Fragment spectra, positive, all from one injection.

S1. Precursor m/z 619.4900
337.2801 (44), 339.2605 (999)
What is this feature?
Best ion formula, uncertain: C36H68NaO6+. A better scan would help confirm this. Some main peaks are unassigned, so the spectrum may be mixed. Observed at 9.8 min.

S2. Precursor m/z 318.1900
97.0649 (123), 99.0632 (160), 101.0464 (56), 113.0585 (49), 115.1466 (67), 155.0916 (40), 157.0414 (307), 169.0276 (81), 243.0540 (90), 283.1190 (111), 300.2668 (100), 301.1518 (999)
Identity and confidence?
Ion formula C15H28NO6+; adduct and structure open. A better scan would help confirm this. Observed at 9.8 min.

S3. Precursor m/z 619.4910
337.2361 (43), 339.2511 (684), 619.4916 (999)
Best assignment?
Best ion formula, uncertain: C36H68NaO6+. A better scan would help confirm this. Observed at 9.6 min.
Fragment ions: 339.2511 C18H36NaO4+ | 619.4916 C36H68NaO6+ precursor

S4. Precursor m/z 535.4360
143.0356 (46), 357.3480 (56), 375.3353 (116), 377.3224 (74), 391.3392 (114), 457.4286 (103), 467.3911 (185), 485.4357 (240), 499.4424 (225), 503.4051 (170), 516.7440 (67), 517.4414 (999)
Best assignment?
Best ion formula, uncertain: C33H59O5+. A better scan would help confirm this. Some main peaks are unassigned, so the spectrum may be mixed. Observed at 9.7 min.

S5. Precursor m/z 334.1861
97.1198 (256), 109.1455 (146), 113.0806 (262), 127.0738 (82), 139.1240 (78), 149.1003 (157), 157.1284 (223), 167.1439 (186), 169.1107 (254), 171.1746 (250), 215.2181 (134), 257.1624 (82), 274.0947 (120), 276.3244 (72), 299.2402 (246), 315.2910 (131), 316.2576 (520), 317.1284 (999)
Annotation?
Small ions: 171.1746 C11H23O+. No confident formula. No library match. Observed at 9.6 min.

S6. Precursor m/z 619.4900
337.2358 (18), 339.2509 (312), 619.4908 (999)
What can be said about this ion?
Best ion formula, uncertain: C36H68NaO6+. A better scan would help confirm this. Observed at 9.7 min.
Fragment ions: 337.2358 C18H34NaO4+ | 339.2509 C18H36NaO4+ | 619.4908 C36H68NaO6+ precursor

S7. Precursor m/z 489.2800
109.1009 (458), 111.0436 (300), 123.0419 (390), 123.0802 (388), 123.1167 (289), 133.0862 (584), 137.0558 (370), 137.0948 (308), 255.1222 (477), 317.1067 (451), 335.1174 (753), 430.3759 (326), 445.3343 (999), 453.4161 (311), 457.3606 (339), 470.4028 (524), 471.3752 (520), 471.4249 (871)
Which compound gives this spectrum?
Small ions: 133.0862 C6H13O3+, 123.1167 C9H15+, 109.1009 C8H13+. Commonly read as 133.0862 (polyethylene glycol unit), though other structures fit. No confident formula. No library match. Observed at 9.9 min.

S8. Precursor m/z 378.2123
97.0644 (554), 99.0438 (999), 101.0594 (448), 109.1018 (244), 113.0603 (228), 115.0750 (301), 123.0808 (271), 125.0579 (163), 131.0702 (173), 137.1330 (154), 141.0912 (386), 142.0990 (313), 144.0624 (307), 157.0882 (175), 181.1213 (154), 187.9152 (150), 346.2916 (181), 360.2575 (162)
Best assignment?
Best ion formula, uncertain: C17H32NO8+. A better scan would help confirm this. Observed at 9.6 min.
Fragment ions: 97.0644 C6H9O+ | 99.0438 C5H7O2+ | 101.0594 C5H9O2+ | 109.1018 C8H13+ | 113.0603 C6H9O2+ | 115.0750 C6H11O2+ | 123.0808 C8H11O+ | 131.0702 C6H11O3+ | 137.1330 C10H17+ | 141.0912 C8H13O2+ | 157.0882 C11H11N+•

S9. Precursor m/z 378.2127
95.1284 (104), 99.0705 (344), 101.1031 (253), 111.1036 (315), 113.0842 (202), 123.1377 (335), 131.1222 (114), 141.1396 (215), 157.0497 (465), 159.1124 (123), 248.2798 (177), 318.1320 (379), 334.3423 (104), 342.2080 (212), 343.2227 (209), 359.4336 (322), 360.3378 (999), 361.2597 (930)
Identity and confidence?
Best ion formula, uncertain: C17H32NO8+. A better scan would help confirm this. Some main peaks are unassigned, so the spectrum may be mixed. Observed at 9.8 min.

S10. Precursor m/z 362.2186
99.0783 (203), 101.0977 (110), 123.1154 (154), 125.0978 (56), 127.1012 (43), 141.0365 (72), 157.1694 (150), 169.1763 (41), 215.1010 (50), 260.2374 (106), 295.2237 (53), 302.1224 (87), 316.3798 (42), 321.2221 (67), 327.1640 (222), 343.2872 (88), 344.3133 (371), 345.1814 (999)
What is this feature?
Ion formula C17H32NO7+; adduct and structure open. A better scan would help confirm this. Observed at 9.7 min.

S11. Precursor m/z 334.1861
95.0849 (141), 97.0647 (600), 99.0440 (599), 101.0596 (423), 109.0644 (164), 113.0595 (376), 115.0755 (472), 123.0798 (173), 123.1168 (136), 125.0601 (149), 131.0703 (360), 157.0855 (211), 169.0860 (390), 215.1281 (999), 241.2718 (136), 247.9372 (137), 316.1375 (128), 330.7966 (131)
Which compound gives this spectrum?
Best ion formula, uncertain: C15H28NO7+. This spectrum alone may not be enough to confirm it. Observed at 9.6 min.
Fragment ions: 95.0849 C7H11+ | 97.0647 C6H9O+ | 99.0440 C5H7O2+ | 101.0596 C5H9O2+ | 109.0644 C7H9O+ | 113.0595 C6H9O2+ | 115.0755 C6H11O2+ | 123.0798 C8H11O+ | 123.1168 C9H15+ | 125.0601 C7H9O2+ | 131.0703 C6H11O3+ | 157.0855 C8H13O3+ loss of C7H15NO4 | 169.0860 C9H13O3+ loss of C6H15NO4 | 215.1281 C11H19O4+ loss of C4H9NO3

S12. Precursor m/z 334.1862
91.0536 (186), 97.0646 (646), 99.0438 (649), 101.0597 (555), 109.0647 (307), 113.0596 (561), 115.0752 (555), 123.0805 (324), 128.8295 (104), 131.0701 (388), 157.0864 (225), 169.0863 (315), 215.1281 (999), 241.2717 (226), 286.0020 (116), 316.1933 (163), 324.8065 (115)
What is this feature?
Best ion formula, uncertain: C15H28NO7+. This spectrum alone may not be enough to confirm it. Observed at 9.8 min.
Fragment ions: 91.0536 C7H7+ | 97.0646 C6H9O+ | 99.0438 C5H7O2+ | 101.0597 C5H9O2+ | 109.0647 C7H9O+ | 113.0596 C6H9O2+ | 115.0752 C6H11O2+ | 123.0805 C8H11O+ | 131.0701 C6H11O3+ | 157.0864 C8H13O3+ loss of C7H15NO4 | 169.0863 C9H13O3+ loss of C6H15NO4 | 215.1281 C11H19O4+ loss of C4H9NO3

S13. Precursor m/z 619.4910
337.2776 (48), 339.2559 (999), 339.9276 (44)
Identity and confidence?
Best ion formula, uncertain: C36H68NaO6+. A better scan would help confirm this. Observed at 9.6 min.

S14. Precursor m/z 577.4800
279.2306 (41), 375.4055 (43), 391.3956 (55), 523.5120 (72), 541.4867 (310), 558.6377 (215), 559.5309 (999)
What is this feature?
Ion formula C36H65O5+; adduct and structure open. A better scan would help confirm this. Observed at 9.5 min.

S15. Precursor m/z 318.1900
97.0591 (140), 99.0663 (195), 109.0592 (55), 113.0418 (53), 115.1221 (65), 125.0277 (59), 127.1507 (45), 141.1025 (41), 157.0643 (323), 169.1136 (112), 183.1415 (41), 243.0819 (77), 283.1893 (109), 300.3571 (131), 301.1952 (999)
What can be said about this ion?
Ion formula C15H28NO6+; adduct and structure open. A better scan would help confirm this. Some main peaks are unassigned, so the spectrum may be mixed. Observed at 9.7 min.

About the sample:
Source: Homo sapiens
Instrument: LTQ Velos ETD
Material: blood plasma
Method: LC-MS/MS lipidomics, positive mode
Study: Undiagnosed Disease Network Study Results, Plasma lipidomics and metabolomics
